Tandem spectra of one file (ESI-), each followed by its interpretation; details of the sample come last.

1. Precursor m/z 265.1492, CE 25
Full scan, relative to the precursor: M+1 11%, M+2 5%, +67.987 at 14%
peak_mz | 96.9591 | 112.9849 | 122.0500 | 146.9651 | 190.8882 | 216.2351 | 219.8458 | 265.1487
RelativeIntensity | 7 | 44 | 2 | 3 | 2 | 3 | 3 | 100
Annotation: Likely inorganic or metal-containing ion. RT 19.6 min.

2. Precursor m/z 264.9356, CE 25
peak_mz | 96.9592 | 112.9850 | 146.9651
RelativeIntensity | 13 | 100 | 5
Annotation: Likely inorganic or metal-containing ion. The spectrum may be mixed. RT 19.6 min.

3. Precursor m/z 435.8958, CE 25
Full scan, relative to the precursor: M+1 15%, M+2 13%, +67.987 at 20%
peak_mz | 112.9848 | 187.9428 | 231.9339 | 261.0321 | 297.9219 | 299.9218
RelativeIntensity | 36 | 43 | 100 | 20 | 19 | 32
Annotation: Likely inorganic or metal-containing ion. RT 19.6 min.

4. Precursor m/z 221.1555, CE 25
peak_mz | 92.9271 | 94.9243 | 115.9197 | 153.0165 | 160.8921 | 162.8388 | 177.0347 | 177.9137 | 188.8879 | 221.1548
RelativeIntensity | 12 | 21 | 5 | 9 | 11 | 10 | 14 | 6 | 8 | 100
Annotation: Tentative composition C14H21O2-. The spectrum may be mixed. RT 19.6 min.

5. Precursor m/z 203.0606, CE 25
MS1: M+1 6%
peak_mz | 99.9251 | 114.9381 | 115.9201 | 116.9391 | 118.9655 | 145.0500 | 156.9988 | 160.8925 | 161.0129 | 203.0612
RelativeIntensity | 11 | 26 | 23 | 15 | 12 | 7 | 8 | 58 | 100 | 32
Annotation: Mass differences fit C3H6 to 161.0129. No formula scored well. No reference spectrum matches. RT 19.6 min.

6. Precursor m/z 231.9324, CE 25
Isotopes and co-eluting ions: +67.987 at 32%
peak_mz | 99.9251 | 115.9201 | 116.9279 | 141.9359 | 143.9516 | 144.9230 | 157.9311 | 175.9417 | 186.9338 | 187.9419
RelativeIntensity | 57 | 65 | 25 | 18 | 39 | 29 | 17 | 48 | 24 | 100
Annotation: Likely inorganic or metal-containing ion. RT 19.7 min.

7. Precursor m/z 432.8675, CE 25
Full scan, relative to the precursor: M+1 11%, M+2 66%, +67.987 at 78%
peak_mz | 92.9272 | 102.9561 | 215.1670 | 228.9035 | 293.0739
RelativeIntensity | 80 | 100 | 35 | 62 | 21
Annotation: Likely inorganic or metal-containing ion. RT 19.7 min.

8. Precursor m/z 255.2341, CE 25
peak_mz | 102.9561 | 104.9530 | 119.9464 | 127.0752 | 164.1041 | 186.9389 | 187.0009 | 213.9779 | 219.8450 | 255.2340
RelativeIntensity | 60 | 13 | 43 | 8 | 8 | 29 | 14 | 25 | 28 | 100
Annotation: Composition C16H31O2-; not identified further. Much of the strong signal is not assigned to this ion. The spectrum may be mixed. RT 19.7 min.

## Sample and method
Source: Homo sapiens
Instrument: ABI Sciex 6600 TripleTOF
Material: Cultured cells
Genotype: wild type
Strain: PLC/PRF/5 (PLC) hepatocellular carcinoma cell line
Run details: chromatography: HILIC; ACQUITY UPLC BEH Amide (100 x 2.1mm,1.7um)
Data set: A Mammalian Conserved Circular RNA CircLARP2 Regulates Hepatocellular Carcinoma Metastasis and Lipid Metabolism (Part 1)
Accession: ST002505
